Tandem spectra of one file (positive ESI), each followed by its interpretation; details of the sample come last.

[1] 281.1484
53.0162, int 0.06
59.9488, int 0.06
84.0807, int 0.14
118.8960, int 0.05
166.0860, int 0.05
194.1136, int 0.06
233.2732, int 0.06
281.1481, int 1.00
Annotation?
Ion formula probably C14H21N2O4+. This scan alone may not settle the call. RT 2.2 min.

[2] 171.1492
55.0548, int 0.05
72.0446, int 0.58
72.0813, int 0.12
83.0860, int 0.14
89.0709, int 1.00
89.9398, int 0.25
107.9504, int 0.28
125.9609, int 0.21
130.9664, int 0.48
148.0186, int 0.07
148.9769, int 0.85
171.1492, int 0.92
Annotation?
Tentatively 3-Cyclohexyl-1,1-dimethylurea, CN(C)C(=O)NC1CCCCC1 (C9H18N2O, [M+H]+). RT 2.2 min.

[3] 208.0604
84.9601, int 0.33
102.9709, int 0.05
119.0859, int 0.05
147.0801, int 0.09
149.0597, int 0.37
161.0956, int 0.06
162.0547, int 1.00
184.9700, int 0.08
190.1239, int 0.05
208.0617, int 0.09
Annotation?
Reads as calcium adduct ion (CaC4H14N3O4+). RT 2.2 min.

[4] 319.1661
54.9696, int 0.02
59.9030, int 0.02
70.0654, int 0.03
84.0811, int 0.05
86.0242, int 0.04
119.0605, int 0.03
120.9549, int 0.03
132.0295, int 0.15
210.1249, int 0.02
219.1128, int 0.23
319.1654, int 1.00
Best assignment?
Ion formula probably C17H23N2O4+. RT 2.2 min.
Assigned peaks: m/z 70.0654 C4H8N+; m/z 84.0811 C5H10N+; m/z 86.0242 C3H4NO2+; m/z 119.0605 C7H7N2+; m/z 132.0295 C4H6NO4+ loss of C13H17N; m/z 210.1249 C12H18O3+•; m/z 219.1128 C12H15N2O2+ loss of C5H8O2; m/z 319.1654 precursor

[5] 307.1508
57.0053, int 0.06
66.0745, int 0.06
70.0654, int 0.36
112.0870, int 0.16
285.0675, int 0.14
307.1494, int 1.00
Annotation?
Ion formula probably C13H19N6O3+. RT 2.1 min.
Assigned peaks: m/z 70.0654 C4H8N+; m/z 112.0870 C5H10N3+ loss of C8H9N3O3; m/z 307.1494 precursor

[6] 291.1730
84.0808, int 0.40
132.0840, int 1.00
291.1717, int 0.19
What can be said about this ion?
Likely formula C13H26N2O3S ([M+H]+, ion C13H27N2O3S+). Likely class: Carboxylic acids and derivatives. This scan alone may not settle the call. RT 2.2 min.
Assigned peaks: m/z 84.0808 C5H10N+; m/z 132.0840 C6H14NS+ loss of C7H13NO3; m/z 291.1717 precursor

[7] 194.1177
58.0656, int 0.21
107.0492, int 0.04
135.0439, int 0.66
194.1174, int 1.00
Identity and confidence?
Likely formula C11H16NO2 ([M]+, ion C11H16NO2+). RT 2.1 min.
Assigned peaks: m/z 58.0656 C3H8N+ loss of C8H8O2; m/z 107.0492 C7H7O+ loss of C4H9NO; m/z 135.0439 C8H7O2+ loss of C3H9N; m/z 194.1174 precursor
Possible structures for C11H16NO2 [M]+ (probability): 0.50 (4-carboxyphenyl)methyl-trimethylazanium, C[N+](C)(C)Cc1ccc(C(=O)O)cc1; 0.06 (3-carboxyphenyl)methyl-trimethylazanium, C[N+](C)(C)Cc1cccc(C(=O)O)c1; 0.44 not listed

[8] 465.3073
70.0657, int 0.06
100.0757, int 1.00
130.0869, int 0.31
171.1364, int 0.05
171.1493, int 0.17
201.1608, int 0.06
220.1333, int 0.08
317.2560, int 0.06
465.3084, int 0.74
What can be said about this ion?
Likely formula C24H40N4O5 ([M+H]+, ion C24H41N4O5+). This scan alone may not settle the call. RT 2.1 min.
Assigned peaks: m/z 70.0657 C4H8N+; m/z 100.0757 C5H10NO+; m/z 130.0869 C6H12NO2+; m/z 171.1493 C9H19N2O+; m/z 220.1333 C13H18NO2+; m/z 465.3084 precursor

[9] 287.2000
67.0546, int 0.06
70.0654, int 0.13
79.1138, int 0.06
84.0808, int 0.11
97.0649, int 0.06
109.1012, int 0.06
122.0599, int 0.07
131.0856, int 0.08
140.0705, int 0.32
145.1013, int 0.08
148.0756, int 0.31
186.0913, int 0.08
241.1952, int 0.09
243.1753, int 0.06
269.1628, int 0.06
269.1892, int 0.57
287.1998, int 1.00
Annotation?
Neutral losses: H2O to 269.1892, CH2O2 to 241.1952. By mass alone: 145.1013 C11H13+, 131.0856 C10H11+, 109.1012 C8H13+, 97.0649 C6H9O+, 84.0808 C5H10N+, 70.0654 C4H8N+, 67.0546 C5H7+. RT 2.3 min.

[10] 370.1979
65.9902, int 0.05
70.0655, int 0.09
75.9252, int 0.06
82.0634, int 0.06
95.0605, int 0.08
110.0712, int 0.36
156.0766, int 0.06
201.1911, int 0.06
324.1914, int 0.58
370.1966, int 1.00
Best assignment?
Likely formula C17H27N3O6 ([M+H]+, ion C17H28N3O6+). Likely class: Carboxylic acids and derivatives. RT 2.1 min.
Assigned peaks: m/z 70.0655 C4H8N+; m/z 95.0605 C5H7N2+; m/z 110.0712 C5H8N3+; m/z 156.0766 C6H10N3O2+; m/z 324.1914 C16H26N3O4+ loss of CH2O2; m/z 370.1966 precursor
Possible structures for C17H27N3O6 [M+H]+ (probability): 0.09 O=C(O)CCCCCCCCC(O)C(=O)NC(Cc1cnc[nH]1)C(=O)O (in silico); 0.05 O=C(O)CCCCCCCC(O)CC(=O)NC(Cc1cnc[nH]1)C(=O)O (in silico); 0.86 not listed

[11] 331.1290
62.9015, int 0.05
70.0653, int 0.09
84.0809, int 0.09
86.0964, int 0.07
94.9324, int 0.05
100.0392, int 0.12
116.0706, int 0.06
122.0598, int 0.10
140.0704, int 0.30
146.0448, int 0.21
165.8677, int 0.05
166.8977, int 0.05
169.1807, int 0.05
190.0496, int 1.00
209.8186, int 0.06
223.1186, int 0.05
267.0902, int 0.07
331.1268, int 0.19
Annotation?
By mass alone: 146.0448 C5H8NO4+, 140.0704 C7H10NO2+, 122.0598 C7H8NO+, 116.0706 C5H10NO2+, 100.0392 C4H6NO2+, 86.0964 C5H12N+, 84.0809 C5H10N+, 70.0653 C4H8N+. Ranked ion formulas (unconfirmed): C17H19N2O5+ (65% of fragment height). RT 2.3 min.

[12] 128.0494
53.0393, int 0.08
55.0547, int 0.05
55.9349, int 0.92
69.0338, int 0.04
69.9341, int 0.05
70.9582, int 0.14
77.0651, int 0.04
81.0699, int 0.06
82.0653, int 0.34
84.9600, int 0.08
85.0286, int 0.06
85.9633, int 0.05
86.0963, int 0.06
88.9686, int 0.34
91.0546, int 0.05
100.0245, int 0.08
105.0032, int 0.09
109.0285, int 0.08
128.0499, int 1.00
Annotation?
The ion is C9H6N+. Another ion of the same compound would help confirm this. RT 2.3 min.

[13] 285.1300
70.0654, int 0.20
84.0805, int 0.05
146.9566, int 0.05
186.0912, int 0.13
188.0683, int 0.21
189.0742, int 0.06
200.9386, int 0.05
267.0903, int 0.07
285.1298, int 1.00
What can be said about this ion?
By mass alone: 84.0805 C5H10N+, 70.0654 C4H8N+. RT 2.3 min.

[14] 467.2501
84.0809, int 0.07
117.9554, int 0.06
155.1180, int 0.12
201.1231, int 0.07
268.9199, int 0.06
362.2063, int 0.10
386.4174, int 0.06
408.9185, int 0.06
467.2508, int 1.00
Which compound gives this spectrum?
Likely formula C22H34N4O7 ([M+H]+, ion C22H35N4O7+). This scan alone may not settle the call. RT 2.2 min.
Assigned peaks: m/z 84.0809 C5H10N+; m/z 155.1180 C8H15N2O+; m/z 201.1231 C9H17N2O3+; m/z 362.2063 C19H28N3O4+ loss of C3H7NO3; m/z 467.2508 precursor

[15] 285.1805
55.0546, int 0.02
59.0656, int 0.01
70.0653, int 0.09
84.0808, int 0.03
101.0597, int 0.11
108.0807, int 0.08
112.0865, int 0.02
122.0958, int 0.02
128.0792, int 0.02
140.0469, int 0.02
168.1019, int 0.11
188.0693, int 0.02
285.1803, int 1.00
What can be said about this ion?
Ion formula probably C14H25N2O4+. RT 2.3 min.
Assigned peaks: m/z 55.0546 C4H7+; m/z 70.0653 C4H8N+; m/z 84.0808 C5H10N+; m/z 101.0597 C5H9O2+ loss of C9H16N2O2; m/z 108.0807 C7H10N+ loss of C7H15NO4; m/z 122.0958 C8H12N+ loss of C6H13NO4; m/z 140.0469 C7H8O3+•; m/z 168.1019 C9H14NO2+ loss of C5H11NO2; m/z 285.1803 precursor
Possible structures for C14H24N2O4 [M+H]+ (probability): 0.13 O=C(O)CCCCN=CCCC=NCCCCC(=O)O (in silico); 0.87 not listed

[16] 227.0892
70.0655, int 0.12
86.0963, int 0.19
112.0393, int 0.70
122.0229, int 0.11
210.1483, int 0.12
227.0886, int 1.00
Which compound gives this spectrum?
By mass alone: 70.0655 C4H8N+. RT 2.1 min.

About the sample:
Sample origin: Mus musculus
Instrument: Q Exactive
Latitude and longitude as deposited: 42.06 N, 87.67 W
Treatment: MV
Sleep: ad libitum
Material: stool
Time: post stress
Strain: C57BL/6N
Extract: methanol-water (1:1)
Method: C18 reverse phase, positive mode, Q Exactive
Project: ONR Primary - Stool
MassIVE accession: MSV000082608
